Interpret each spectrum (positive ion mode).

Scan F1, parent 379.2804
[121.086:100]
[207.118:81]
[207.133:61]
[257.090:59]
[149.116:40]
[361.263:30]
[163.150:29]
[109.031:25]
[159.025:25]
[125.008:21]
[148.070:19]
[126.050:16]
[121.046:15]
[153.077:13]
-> Small ions: 149.116 C7H17O3+, 121.086 C5H13O3+. Formula: undetermined. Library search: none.

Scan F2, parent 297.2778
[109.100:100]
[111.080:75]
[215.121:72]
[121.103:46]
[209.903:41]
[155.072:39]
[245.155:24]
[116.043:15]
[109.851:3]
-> A weak lead: FA 19:1, C19H36O2, [M+H]+. Much of the strong signal is not assigned to this ion.

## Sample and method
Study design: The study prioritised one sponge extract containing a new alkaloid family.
Method: UPLC-QTOF MS/MS, Agilent 6545
Run type: standard
Title: Marine Specimens Lab
